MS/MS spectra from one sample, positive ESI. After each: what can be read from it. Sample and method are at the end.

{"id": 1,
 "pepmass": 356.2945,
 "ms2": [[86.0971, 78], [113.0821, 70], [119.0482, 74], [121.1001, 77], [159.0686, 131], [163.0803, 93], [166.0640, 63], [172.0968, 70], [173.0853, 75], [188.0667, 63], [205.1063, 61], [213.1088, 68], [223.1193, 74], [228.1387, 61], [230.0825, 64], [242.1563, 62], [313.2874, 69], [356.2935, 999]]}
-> Ion formula probably C24H38NO+. A better scan would help confirm this. Elutes at 522 s.

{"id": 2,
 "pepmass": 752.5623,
 "ms2": [[127.1054, 211], [146.9792, 415], [160.9900, 160], [184.0725, 999], [185.0760, 241], [307.3028, 158], [333.3333, 176], [337.2640, 277], [361.2734, 310, "C23H37O3+"], [478.3392, 217], [551.4927, 178], [563.4976, 198], [571.5229, 189], [573.4818, 382], [578.5270, 237], [607.5673, 189, "C39H75O4+ loss of C4H4NO3P"], [694.5045, 195], [697.4813, 250]]}
-> Ion formula probably C43H79NO7P+. Elutes at 526 s.

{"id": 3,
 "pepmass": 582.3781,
 "ms2": [[88.0388, 108, "C3H6NO2+"], [97.1024, 116], [98.9842, 98, "H4O4P+"], [109.1019, 98, "C8H13+"], [142.1214, 97, "C8H16NO+"], [155.0104, 185, "C3H8O5P+"], [156.0126, 160], [173.0196, 181, "C3H10O6P+"], [213.1640, 97, "C16H21+"], [323.3331, 133], [325.3289, 93], [338.9537, 94], [367.3732, 109], [397.2614, 112], [397.3670, 999, "C25H49O3+ loss of C3H8NO6P"], [398.3719, 376], [410.3594, 258, "C25H48NO3+ loss of C3H9O6P"], [423.3875, 87]]}
-> Probably LPS 22:0, C28H56NO9P, as [M+H]+. Confidence 0.77. Elutes at 528 s.

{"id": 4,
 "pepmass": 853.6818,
 "ms2": [[104.1059, 166, "C5H14NO+"], [163.1439, 173, "C7H19N2O2+"], [184.0721, 999], [204.0928, 168], [328.9207, 205], [423.4039, 168], [452.3897, 149, "C31H50NO+"], [577.5191, 336], [578.5198, 168], [670.5920, 151], [750.4958, 158], [782.5590, 373], [783.5706, 202], [794.5891, 263], [795.6019, 370, "C45H84N2O7P+ loss of C4H10"], [851.5261, 178], [851.6824, 190], [853.6725, 185, "C49H94N2O7P+ precursor"]]}
-> Ion formula probably C49H94N2O7P+. Elutes at 529 s.

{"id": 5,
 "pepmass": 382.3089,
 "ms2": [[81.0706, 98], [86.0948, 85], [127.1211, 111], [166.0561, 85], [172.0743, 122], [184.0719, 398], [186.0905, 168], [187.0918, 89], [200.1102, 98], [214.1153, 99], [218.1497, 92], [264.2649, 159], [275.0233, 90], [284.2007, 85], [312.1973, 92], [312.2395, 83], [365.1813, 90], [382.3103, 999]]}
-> Small ions: 86.0948 C5H12N+, 81.0706 C6H9+. Elutes at 530 s.

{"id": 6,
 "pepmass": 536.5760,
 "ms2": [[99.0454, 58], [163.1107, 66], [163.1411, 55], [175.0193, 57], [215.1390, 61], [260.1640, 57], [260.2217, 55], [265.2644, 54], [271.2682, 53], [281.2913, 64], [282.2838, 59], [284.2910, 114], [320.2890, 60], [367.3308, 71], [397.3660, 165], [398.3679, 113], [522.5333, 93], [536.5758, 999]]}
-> Ion formula probably C36H74NO+. A better scan would help confirm this. Elutes at 541 s.

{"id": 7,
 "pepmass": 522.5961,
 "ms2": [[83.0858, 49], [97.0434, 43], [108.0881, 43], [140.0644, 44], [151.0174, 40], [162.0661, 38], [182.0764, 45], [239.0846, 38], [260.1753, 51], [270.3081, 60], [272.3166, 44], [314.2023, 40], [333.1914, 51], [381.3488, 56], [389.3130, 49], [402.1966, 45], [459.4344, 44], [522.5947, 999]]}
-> Ion formula probably C36H76N+. A better scan would help confirm this. Elutes at 551 s.

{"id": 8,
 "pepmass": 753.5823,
 "ms2": [[86.0956, 222, "C5H12N+"], [97.1004, 222, "C7H13+"], [107.0869, 122], [146.9795, 712], [183.2158, 130], [184.0728, 999], [185.0720, 152], [260.1604, 219], [337.2725, 132], [551.4996, 137], [563.5090, 175], [570.5221, 229], [573.4859, 360], [694.5137, 249, "C38H74NNaO6P+ loss of C3H9N"], [695.5019, 122, "C37H73N2NaO6P+ loss of C4H10"], [697.4754, 267], [698.4769, 138], [753.5806, 195, "C41H83N2NaO6P+ precursor"]]}
-> Ion formula probably C41H83N2NaO6P+. This ion alone may not settle the call. Confidence 0.65. Elutes at 553 s.

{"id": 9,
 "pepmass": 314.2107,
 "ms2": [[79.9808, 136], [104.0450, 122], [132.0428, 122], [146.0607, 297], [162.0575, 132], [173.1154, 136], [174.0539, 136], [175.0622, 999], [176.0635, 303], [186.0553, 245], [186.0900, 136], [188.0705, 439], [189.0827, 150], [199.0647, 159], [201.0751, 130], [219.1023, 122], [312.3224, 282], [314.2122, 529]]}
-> Likely formula C20H27NO2 ([M+H]+, ion C20H28NO2+). Elutes at 566 s.

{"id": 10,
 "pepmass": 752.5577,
 "ms2": [[90.1180, 125], [113.1349, 129], [135.1168, 131, "C10H15+"], [146.9794, 399], [184.0744, 999], [185.0724, 186], [361.2790, 308], [362.2719, 177], [390.3146, 179], [392.2858, 161], [551.4969, 172], [563.4952, 227], [573.4886, 140], [577.5138, 170], [613.5552, 141, "C41H73O3+ loss of C2H6NO4P"], [697.4808, 326], [707.5031, 138, "C41H72O7P+ loss of C2H7N"], [750.5410, 127]]}
-> Likely formula C43H78NO7P ([M+H]+, ion C43H79NO7P+). Class: Glycerophospholipids. Confidence 0.75. Elutes at 567 s.

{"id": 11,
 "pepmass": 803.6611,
 "ms2": [[86.0971, 61, "C5H12N+"], [125.0005, 44, "C2H6O4P+"], [146.9805, 114], [182.1490, 36], [184.0716, 999], [185.0738, 131], [310.1740, 34], [502.4835, 34], [599.5015, 44], [625.5167, 81], [662.6104, 38], [745.4659, 40], [747.4868, 52], [749.5143, 43], [799.5290, 44], [799.5875, 67], [800.5483, 38], [800.5854, 40]]}
-> Ion formula probably C45H92N2O7P+. Class: Glycerophospholipids. Confidence 0.75. Elutes at 577 s.

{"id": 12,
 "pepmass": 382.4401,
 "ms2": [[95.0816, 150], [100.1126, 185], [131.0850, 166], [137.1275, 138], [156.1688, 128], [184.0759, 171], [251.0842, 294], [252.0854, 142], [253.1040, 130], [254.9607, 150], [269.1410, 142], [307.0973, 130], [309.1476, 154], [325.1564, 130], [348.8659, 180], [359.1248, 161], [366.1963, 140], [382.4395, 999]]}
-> Small ions: 131.0850 C10H11+, 100.1126 C6H14N+. Elutes at 577 s.

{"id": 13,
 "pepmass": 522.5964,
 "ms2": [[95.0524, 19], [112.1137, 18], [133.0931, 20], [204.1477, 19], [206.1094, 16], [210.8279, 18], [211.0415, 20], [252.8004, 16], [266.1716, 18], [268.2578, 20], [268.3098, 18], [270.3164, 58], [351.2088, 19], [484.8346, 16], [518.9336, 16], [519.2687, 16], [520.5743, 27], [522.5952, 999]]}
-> Ion formula probably C36H76N+. Elutes at 581 s.

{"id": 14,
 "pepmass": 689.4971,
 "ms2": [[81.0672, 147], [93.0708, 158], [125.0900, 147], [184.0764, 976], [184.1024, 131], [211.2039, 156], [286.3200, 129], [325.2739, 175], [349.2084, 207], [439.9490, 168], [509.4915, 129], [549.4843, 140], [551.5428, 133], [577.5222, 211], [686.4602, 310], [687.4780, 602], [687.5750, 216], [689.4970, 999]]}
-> Small ions: 93.0708 C7H9+. Elutes at 584 s.

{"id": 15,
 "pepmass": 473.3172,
 "ms2": [[95.0855, 57, "C7H11+"], [109.0951, 57], [218.1529, 56], [235.9357, 57], [249.0672, 399], [251.0748, 54], [270.2740, 53], [305.1293, 546, "C17H22O3P+ loss of C12H24"], [306.1319, 157], [317.1237, 58], [341.2375, 55], [359.3437, 52], [361.1925, 999, "C21H30O3P+ loss of C8H16"], [362.1965, 183], [363.1942, 68], [408.8103, 61], [417.2515, 280, "C25H38O3P+ loss of C4H8"], [473.3200, 75, "C29H46O3P+ precursor"]]}
-> Likely formula C29H45O3P ([M+H]+, ion C29H46O3P+). Class: Benzene and substituted derivatives. Confidence 0.89. Elutes at 586 s.
Candidates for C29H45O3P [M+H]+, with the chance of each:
CC(C)(C)c1ccc(OP(C)(=O)Oc2ccc(C(C)(C)C)cc2C(C)(C)C)c(C(C)(C)C)c1 0.25
bis(2,4-ditert-butylphenyl) methyl phosphite, COP(Oc1ccc(C(C)(C)C)cc1C(C)(C)C)Oc1ccc(C(C)(C)C)cc1C(C)(C)C 0.14
Cc1cc(C(C)(C)C)c(OP(O)Oc2ccc(C(C)(C)C)cc2C(C)(C)C)c(C(C)(C)C)c1 0.11
other 0.50

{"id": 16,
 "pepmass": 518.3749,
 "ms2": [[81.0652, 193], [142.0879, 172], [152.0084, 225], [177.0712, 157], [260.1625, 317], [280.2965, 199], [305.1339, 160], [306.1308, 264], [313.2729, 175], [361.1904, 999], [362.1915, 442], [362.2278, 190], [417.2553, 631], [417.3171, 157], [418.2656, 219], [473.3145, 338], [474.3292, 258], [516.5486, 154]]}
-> Neutral losses: C2H7N to 473.3145. Elutes at 587 s.

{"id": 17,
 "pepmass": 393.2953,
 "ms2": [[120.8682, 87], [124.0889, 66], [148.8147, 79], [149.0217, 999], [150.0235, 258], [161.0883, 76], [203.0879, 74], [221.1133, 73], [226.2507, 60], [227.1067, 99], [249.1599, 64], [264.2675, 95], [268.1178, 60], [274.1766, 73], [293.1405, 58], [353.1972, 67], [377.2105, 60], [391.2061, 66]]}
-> Ion formula probably C22H42NaO4+. A better scan would help confirm this. Elutes at 588 s.

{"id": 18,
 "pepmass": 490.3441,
 "ms2": [[95.0854, 72, "C7H11+"], [119.0914, 69], [174.0344, 61], [232.1008, 71], [240.2727, 58], [249.0661, 164, "C15H9N2O2+"], [250.0676, 64], [305.1288, 470, "C19H17N2O2+ loss of C12H27N"], [306.1284, 173], [337.3155, 65], [361.1908, 999, "C23H25N2O2+ loss of C8H19N"], [362.1948, 455], [393.2927, 58], [417.2573, 305], [418.2543, 150], [431.2972, 108], [473.3142, 118, "C31H41N2O2+ loss of NH3"], [488.3665, 68]]}
-> Ion formula probably C31H44N3O2+. A better scan would help confirm this. Confidence 0.87. Elutes at 588 s.

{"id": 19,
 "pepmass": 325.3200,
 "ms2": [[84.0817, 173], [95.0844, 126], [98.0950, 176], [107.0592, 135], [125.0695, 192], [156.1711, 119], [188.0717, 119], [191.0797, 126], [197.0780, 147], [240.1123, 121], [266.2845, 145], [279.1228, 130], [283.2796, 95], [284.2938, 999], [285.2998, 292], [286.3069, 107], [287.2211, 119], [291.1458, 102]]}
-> Small ions: 98.0950 C6H12N+, 84.0817 C5H10N+. Candidate ion formulas, none certain: C20H41N2O+ 0.25. Elutes at 602 s.

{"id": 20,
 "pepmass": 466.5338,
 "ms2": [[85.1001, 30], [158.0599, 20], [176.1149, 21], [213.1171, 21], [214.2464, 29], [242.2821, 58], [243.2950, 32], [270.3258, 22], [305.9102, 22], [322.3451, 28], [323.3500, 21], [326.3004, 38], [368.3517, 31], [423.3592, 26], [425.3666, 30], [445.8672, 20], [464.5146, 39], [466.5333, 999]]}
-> Ion formula probably C32H68N+. Elutes at 616 s.

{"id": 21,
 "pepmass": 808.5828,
 "ms2": [[146.9805, 440], [163.1107, 141, "C11H15O+"], [184.0718, 999], [185.0768, 135], [186.0799, 135], [208.0006, 152], [227.0590, 143], [249.0158, 143], [276.1654, 228], [286.1715, 147], [304.1908, 137, "C18H26NO3+"], [349.1558, 158], [605.5450, 228], [625.5176, 631], [627.5309, 185, "C41H71O4+ loss of C5H12NO4P"], [749.5060, 164, "C43H74O8P+ loss of C3H9N"], [751.5242, 253, "C43H76O8P+ loss of C3H7N"], [808.5771, 669, "C46H83NO8P+ precursor"]]}
-> A weak lead: PC 38:5, C46H82NO8P, [M+H]+. Confidence 0.58. Elutes at 622 s.

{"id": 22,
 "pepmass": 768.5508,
 "ms2": [[120.9666, 146], [164.0070, 268, "C2H8NNaO4P+"], [184.0726, 484], [184.8931, 82], [260.1624, 999], [261.1690, 119, "C13H25O5+"], [288.1925, 109], [606.5308, 83], [625.5195, 92], [627.5376, 137, "C36H77NaO4P+ loss of C5H3NO4"], [627.6105, 97], [628.5315, 131, "C40H70NO4+ loss of CH10NaO4P"], [629.5398, 179], [630.5351, 92], [723.4848, 121, "C39H73NaO8P+ loss of C2H7N"], [724.5002, 103], [766.5432, 122], [768.5423, 165, "C41H80NNaO8P+ precursor"]]}
-> Ion formula probably C41H80NNaO8P+. Confidence 0.58. Elutes at 623 s.

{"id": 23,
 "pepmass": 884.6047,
 "ms2": [[207.9974, 109], [233.9611, 105], [267.2658, 97, "C18H35O+"], [283.0203, 342], [300.2076, 124], [305.9747, 147], [305.9942, 116], [389.0821, 114], [447.2876, 114], [513.3384, 99], [600.4851, 105, "C34H66NO7+"], [741.5307, 105], [754.5956, 102], [809.5226, 114], [819.5531, 97], [881.5023, 97], [881.6620, 207], [884.6070, 999, "C46H87NNaO13+ precursor"]]}
-> Probably Hex2Cer 34:1;O2, C46H87NO13, as [M+Na]+. This ion alone may not settle the call. Confidence 0.77. Elutes at 625 s.

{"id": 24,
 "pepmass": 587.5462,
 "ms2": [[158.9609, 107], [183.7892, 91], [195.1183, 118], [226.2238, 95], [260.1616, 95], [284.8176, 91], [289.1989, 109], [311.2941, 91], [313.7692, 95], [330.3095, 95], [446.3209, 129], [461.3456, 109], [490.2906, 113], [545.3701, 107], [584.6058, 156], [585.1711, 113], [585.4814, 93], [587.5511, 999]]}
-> Ion formula probably C36H72N2NaO2+. This ion alone may not settle the call. Elutes at 626 s.

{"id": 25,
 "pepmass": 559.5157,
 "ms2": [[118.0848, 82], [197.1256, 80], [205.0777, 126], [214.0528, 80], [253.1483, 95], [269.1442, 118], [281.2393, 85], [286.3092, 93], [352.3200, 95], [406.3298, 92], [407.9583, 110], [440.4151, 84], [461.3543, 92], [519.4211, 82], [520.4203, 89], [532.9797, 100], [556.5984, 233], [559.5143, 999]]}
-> Ion formula probably C34H68N2NaO2+. This ion alone may not settle the call. Elutes at 630 s.

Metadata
Study organism: Homo sapiens
Mass spectrometer: maXis
Preparation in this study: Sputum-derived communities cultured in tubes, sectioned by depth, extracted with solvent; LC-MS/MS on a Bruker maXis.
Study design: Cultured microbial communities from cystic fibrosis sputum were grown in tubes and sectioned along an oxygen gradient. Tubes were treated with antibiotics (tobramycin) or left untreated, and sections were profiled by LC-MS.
This injection: material: sputum culture section
Project: 3D WinCF Tubes
